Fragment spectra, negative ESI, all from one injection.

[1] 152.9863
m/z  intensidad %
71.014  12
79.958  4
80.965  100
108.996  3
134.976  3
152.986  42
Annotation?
[M-H]- of C3H6O5S; best candidate, uncertain: 3-Sulfopropanoic acid, O=C(O)CCS(=O)(=O)O. Retention 5.6 min. Collision energy 40.
Peak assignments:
71.014 = C3H3O2- (loss of H2O3S)
80.965 = HO3S- (loss of C3H4O2)
152.986 = precursor
Ranked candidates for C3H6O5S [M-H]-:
58% 3-Sulfopropanoic acid, O=C(O)CCS(=O)(=O)O
5% 3-hydroxy-2-oxopropane-1-sulfonic acid, O=C(CO)CS(=O)(=O)O
37% none of these

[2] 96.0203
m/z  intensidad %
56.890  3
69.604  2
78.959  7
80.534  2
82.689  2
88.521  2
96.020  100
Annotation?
Composition C3H2N3O-; not identified further. A better scan would help confirm this. Retention 5.6 min. Collision energy 40.

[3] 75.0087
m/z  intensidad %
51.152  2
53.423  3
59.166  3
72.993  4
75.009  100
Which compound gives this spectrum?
Composition C2H3O3-; not identified further. A better scan would help confirm this. Retention 5.5 min. Collision energy 40.

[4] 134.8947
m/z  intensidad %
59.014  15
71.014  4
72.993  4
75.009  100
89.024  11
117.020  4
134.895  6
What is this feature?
No confident match or formula. The spectrum may be mixed. Retention 5.5 min. Collision energy 40.

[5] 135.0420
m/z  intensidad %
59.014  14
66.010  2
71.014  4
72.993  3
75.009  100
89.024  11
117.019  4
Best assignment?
Tentative composition C4H3N6-. The call may need more than this one scan. Some main peaks are unassigned, so the spectrum may be mixed. The spectrum may be mixed. Retention 5.5 min. Collision energy 40.

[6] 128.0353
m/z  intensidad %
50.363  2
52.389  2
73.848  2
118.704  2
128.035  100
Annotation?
Composition C5H6NO3-; not identified further. A better scan would help confirm this. Retention 5.4 min. Collision energy 20.

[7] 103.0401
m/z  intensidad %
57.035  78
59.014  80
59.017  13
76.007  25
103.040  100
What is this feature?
Composition C4H7O3-; not identified further. A better scan would help confirm this. The spectrum may be mixed. Retention 5.5 min. Collision energy 40.
Peak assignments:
57.035 = C3H5O- (loss of CH2O2)
59.014 = C2H3O2- (loss of C2H4O)
103.040 = precursor

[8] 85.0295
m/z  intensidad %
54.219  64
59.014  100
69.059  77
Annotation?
Composition C4H5O2-; not identified further. This ion alone may not settle the call. Some main peaks are unassigned, so the spectrum may be mixed. The spectrum may be mixed. Retention 5.5 min. Collision energy 20.

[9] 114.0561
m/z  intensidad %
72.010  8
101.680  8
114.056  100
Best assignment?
Ion C5H8NO2-, likely [M-H]- of C5H9NO2; structure open. A better scan would help confirm this. Retention 5.4 min. Collision energy 40.
Peak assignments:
72.010 = C2H2NO2- (loss of C3H6)
114.056 = precursor

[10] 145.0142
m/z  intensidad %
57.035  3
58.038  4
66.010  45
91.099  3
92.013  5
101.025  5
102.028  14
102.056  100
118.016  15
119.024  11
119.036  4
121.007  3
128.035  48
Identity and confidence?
Composition C5H5O5-; not identified further. A better scan would help confirm this. Some main peaks are unassigned, so the spectrum may be mixed. Retention 5.4 min. Collision energy 40.

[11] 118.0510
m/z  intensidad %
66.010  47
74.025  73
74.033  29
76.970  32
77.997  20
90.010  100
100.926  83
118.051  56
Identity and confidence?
Composition C4H8NO3-; not identified further. The spectrum may be mixed. Retention 5.5 min. Collision energy 25.

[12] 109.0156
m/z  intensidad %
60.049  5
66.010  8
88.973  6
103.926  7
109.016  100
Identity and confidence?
Ion C3HN4O-, likely [M-H]- of C3H2N4O; structure open. Retention 5.4 min. Collision energy 40.

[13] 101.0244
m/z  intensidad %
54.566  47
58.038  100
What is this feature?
Composition C4H5O3-; not identified further. A better scan would help confirm this. Some main peaks are unassigned, so the spectrum may be mixed. Retention 5.4 min. Collision energy 40.

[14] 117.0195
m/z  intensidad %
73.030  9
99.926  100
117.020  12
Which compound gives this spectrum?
Composition C4H5O4-; not identified further. The spectrum may be mixed. Retention 5.4 min. Collision energy 50.

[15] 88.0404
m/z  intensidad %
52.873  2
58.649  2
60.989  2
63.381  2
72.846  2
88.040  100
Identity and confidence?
Composition C3H6NO2-; not identified further. A better scan would help confirm this. Retention 5.4 min. Collision energy 40.

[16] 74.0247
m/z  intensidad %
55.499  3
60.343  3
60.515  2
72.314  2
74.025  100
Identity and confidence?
Composition C2H4NO2-; not identified further. May be an in-source fragment. Retention 5.5 min. Collision energy 20.

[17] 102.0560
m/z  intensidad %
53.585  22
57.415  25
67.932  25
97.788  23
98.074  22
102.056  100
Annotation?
Tentative composition C4H8NO2-. A better scan would help confirm this. Some main peaks are unassigned, so the spectrum may be mixed. Retention 5.3 min. Collision energy 50.

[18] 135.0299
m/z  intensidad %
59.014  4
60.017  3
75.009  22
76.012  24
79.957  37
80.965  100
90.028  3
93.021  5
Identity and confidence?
Composition C4H7O5-; not identified further. This ion alone may not settle the call. Some main peaks are unassigned, so the spectrum may be mixed. Retention 5.5 min. Collision energy 40.

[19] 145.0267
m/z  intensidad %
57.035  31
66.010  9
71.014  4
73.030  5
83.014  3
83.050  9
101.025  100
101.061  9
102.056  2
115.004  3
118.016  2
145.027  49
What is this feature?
Tentative composition C5HN6-. The call may need more than this one scan. Some main peaks are unassigned, so the spectrum may be mixed. The spectrum may be mixed. Retention 5.4 min. Collision energy 40.

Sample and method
Acquired on: Thermo Orbitrap Exploris 120
This injection: run type: pooled QC; material: Colon; chromatography: HILIC; Premier ZHILIC column (2.1 × 100 mm, 1.7 μm)
Project: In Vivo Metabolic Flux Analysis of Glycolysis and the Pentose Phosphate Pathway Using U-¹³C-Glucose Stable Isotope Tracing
